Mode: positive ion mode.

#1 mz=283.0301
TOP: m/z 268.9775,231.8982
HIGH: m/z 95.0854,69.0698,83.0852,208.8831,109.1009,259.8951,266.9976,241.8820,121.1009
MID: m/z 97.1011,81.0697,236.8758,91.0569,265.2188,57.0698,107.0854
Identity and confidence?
Small ions: 81.0697 C6H9+, 69.0698 C5H9+, 57.0698 C4H9+. Retention 0.2 min.

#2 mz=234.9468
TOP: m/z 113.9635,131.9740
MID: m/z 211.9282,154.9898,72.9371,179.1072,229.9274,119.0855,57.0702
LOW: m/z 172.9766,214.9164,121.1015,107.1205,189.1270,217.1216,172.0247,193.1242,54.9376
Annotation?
Reads as inorganic or metal-containing ion. Retention 0.2 min.

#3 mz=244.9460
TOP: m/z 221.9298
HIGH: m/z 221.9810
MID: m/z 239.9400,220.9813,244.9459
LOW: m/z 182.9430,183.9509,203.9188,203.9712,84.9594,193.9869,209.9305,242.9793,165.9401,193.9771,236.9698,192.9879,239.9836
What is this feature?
Reads as inorganic or metal-containing ion. Retention 1.1 min.

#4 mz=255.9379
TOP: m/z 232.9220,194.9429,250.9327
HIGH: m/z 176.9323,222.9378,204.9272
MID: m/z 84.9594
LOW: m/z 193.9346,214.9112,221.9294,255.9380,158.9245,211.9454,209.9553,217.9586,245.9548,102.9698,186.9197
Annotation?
Reads as inorganic or metal-containing ion. Retention 1.1 min.

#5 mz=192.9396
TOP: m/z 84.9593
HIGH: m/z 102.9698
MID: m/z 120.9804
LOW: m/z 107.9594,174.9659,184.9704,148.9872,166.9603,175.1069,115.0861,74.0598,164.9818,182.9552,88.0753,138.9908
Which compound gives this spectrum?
Reads as inorganic or metal-containing ion. Retention 1.1 min.

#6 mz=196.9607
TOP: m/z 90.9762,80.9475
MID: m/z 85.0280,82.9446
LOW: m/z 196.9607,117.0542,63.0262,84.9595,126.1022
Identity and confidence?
Reads as inorganic or metal-containing ion. Retention 1.2 min.

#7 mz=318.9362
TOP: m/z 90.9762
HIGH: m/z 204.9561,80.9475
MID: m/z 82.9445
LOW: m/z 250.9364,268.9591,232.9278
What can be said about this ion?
Reads as inorganic or metal-containing ion. Retention 1.2 min.

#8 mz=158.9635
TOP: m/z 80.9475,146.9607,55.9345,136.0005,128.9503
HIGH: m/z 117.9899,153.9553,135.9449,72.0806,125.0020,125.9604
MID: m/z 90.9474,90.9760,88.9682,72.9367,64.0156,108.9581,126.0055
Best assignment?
Reads as inorganic or metal-containing ion. This scan alone may not settle the call. Retention 1.2 min.

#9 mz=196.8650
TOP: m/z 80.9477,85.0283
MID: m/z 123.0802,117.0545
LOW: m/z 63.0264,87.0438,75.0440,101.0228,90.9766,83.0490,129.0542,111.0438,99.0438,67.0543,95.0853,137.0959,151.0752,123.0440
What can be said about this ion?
No annotation. Retention 1.3 min.

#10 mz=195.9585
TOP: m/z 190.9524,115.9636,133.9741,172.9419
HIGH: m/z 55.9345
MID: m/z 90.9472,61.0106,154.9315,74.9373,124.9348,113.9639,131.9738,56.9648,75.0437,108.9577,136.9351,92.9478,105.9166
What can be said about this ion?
Reads as inorganic or metal-containing ion. Retention 1.5 min.

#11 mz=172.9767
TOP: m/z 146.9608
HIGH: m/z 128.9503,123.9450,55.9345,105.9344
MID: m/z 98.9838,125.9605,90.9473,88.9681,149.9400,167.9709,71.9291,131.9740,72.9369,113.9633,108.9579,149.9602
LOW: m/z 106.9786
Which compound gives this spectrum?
Reads as inorganic or metal-containing ion. Retention 1.5 min.

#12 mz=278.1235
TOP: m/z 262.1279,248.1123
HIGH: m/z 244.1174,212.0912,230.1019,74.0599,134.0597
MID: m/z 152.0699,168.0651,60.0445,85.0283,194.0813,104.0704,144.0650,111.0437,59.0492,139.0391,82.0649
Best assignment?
Best ion formula, uncertain: C11H20NO7+. Retention 1.6 min.
Peak formulas, by exact mass: 59.0492 C3H7O+; 60.0445 C2H6NO+; 74.0599 C3H8NO+; 82.0649 C5H8N+; 85.0283 C4H5O2+; 104.0704 C4H10NO2+; 111.0437 C6H7O2+; 134.0597 C8H8NO+; 139.0391 C7H7O3+; 144.0650 C6H10NO3+; 152.0699 C8H10NO2+; 168.0651 C8H10NO3+; 194.0813 C10H12NO3+ (loss of CH8O4); 212.0912 C10H14NO4+ (loss of CH6O3); 230.1019 C10H16NO5+ (loss of CH4O2); 248.1123 C10H18NO6+ (loss of CH2O)

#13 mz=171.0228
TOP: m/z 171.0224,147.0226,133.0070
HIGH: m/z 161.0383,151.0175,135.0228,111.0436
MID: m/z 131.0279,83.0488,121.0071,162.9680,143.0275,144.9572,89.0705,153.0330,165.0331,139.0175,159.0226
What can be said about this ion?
Losses from the precursor: HF to 151.0175, CO to 143.0275. Small ions: 83.0488 C5H7O+. Retention 1.8 min.

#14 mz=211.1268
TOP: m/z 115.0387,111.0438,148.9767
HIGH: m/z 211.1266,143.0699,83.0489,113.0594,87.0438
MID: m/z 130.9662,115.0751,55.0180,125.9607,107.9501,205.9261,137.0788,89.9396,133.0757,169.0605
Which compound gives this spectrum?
No annotation. Retention 2.1 min.

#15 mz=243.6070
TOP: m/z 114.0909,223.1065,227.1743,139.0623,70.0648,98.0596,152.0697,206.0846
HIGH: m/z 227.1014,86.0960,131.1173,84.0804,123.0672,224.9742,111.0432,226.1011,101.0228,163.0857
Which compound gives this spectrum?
Unassigned. Retention 2.3 min.

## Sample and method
Source given for the study: environmental samples
Preparation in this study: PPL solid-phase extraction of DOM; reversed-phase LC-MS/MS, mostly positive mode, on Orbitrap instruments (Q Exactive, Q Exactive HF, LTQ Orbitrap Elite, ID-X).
Run details: method: laboratory 16; extract: PPL solid-phase extraction; material: algae extract 15% in marine DOM
Study: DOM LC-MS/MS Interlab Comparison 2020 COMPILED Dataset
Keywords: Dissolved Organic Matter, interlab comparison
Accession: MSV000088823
